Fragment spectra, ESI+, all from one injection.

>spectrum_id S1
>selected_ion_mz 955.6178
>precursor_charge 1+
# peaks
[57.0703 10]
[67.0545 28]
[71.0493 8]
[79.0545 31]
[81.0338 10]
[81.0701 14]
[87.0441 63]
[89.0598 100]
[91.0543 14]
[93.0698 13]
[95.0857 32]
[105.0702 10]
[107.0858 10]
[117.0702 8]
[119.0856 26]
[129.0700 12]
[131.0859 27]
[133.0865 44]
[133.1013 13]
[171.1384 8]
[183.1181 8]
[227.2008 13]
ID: Tentatively CCCCCCCCCCCCCC(=O)OCCOCCOCCOCCOCCOCCOCCOCCOCCOCCOCCOCCOCCOCCOCCOCCO or a related isomer (C46H92O18, [M+Na]+). Likely class: Fatty Acyls. Another ion of the same compound would help confirm this. Retention 7.3 min.
Peaks:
- 227.2008: C14H27O2+
- 171.1384: C10H19O2+
- 131.0859: C10H11+
- 129.0700: C10H9+
- 119.0856: C9H11+
- 117.0702: C9H9+
- 107.0858: C8H11+
- 105.0702: C8H9+
- 95.0857: C7H11+
- 93.0698: C7H9+
- 91.0543: C7H7+
- 89.0598: C4H9O2+
- 87.0441: C4H7O2+
- 81.0701: C6H9+
- 81.0338: C5H5O+
- 79.0545: C6H7+
- 71.0493: C4H7O+
- 67.0545: C5H7+
- 57.0703: C4H9+

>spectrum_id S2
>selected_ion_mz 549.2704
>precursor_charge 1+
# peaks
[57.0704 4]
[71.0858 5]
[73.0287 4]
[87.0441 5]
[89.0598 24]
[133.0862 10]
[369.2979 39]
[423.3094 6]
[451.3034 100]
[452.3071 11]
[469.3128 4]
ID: Low-mass fragments fit 89.0598 C4H9O2+. Tentative formulas, best first: C24H46NaO10S+ (91% of fragment height). Retention 7.3 min.

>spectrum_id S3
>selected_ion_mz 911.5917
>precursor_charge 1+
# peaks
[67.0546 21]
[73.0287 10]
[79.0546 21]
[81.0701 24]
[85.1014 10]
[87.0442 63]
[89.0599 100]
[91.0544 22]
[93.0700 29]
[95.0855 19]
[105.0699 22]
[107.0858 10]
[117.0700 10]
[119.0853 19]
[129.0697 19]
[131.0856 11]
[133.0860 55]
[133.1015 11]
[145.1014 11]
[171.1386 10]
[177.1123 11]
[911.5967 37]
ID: [M+Na]+ of C44H88O17; probably CCCCCCCCCCCCCC(=O)OCCOCCOCCOCCOCCOCCOCCOCCOCCOCCOCCOCCOCCOCCOCCO or a near isomer. Likely class: Fatty Acyls. Another ion of the same compound would help confirm this. Retention 7.3 min.
Peaks:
- 911.5967: C44H88NaO17+ (precursor)
- 171.1386: C10H19O2+
- 145.1014: C11H13+
- 131.0856: C10H11+
- 129.0697: C10H9+
- 119.0853: C9H11+
- 117.0700: C9H9+
- 107.0858: C8H11+
- 105.0699: C8H9+
- 95.0855: C7H11+
- 93.0700: C7H9+
- 91.0544: C7H7+
- 89.0599: C4H9O2+
- 87.0442: C4H7O2+
- 85.1014: C6H13+
- 81.0701: C6H9+
- 79.0546: C6H7+
- 73.0287: C3H5O2+
- 67.0546: C5H7+

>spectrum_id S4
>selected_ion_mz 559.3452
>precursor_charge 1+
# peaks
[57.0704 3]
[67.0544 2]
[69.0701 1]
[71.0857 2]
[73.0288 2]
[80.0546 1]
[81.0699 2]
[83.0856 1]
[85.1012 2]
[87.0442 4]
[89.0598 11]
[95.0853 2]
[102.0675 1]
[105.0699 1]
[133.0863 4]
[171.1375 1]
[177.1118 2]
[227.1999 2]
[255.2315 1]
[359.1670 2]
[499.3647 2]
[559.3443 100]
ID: Low-mass fragments fit 105.0699 C8H9+, 95.0853 C7H11+, 89.0598 C4H9O2+, 87.0442 C4H7O2+, 85.1012 C6H13+, 83.0856 C6H11+, 81.0699 C6H9+, 73.0288 C3H5O2+, 71.0857 C5H11+, 69.0701 C5H9+, 67.0544 C5H7+, 57.0704 C4H9+. Tentative formulas, best first: C29H51O10+ (92% of fragment height). Retention 7.3 min.

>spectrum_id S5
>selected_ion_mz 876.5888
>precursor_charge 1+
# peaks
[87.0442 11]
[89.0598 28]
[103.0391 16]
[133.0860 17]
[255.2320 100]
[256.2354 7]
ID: Low-mass fragments fit 103.0391 C4H7O3+, 89.0598 C4H9O2+, 87.0442 C4H7O2+. Retention 7.4 min.

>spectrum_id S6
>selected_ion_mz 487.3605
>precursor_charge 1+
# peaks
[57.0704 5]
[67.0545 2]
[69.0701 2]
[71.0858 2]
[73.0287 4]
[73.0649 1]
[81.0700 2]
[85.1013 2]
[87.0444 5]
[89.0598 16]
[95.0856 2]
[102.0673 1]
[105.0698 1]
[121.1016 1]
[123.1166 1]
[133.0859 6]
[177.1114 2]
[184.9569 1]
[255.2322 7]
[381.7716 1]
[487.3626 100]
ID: Low-mass fragments fit 123.1166 C9H15+, 121.1016 C9H13+, 105.0698 C8H9+, 95.0856 C7H11+, 89.0598 C4H9O2+, 87.0444 C4H7O2+, 85.1013 C6H13+, 81.0700 C6H9+, 73.0649 C4H9O+, 73.0287 C3H5O2+, 71.0858 C5H11+, 69.0701 C5H9+, 67.0545 C5H7+, 57.0704 C4H9+. Tentative formulas, best first: C25H52NaO7+ (89% of fragment height). Retention 7.4 min.

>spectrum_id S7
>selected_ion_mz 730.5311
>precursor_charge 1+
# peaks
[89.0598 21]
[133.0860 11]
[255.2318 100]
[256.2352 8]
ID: [M+NH4]+ of C36H72O13; probably CCCCCCCCCCCCCC(=O)OCCOCCOCCOCCOCCOCCOCCOCCOCCOCCOCCO or a near isomer. Likely class: Fatty Acyls. Retention 7.4 min.
Ranked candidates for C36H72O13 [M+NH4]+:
- CCCCCCCCCCCCCC(=O)OCCOCCOCCOCCOCCOCCOCCOCCOCCOCCOCCO: 74%
- something else: 26%
Peaks:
- 255.2318: C16H31O2+
- 89.0598: C4H9O2+

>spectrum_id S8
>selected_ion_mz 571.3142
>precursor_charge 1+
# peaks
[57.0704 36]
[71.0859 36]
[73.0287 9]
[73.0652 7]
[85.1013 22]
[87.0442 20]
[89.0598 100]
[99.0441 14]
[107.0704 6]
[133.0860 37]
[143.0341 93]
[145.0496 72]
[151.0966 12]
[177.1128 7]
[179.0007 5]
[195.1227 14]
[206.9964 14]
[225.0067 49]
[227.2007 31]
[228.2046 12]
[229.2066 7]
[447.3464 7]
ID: Low-mass fragments fit 151.0966 C6H15O4+, 145.0496 C6H9O4+, 143.0341 C6H7O4+, 107.0704 C4H11O3+, 99.0441 C5H7O2+, 89.0598 C4H9O2+, 87.0442 C4H7O2+, 85.1013 C6H13+, 73.0652 C4H9O+, 73.0287 C3H5O2+, 71.0859 C5H11+, 57.0704 C4H9+. Retention 7.4 min.

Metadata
Sample origin: Homo sapiens
Acquired on: Q Exactive
Study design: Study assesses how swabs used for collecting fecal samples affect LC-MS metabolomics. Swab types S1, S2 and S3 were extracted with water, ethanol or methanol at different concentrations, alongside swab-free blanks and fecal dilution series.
This injection: method: C18 RP-UHPLC Q Exactive positive; swab type: S1; extract: 50% methanol; material: feces
Title: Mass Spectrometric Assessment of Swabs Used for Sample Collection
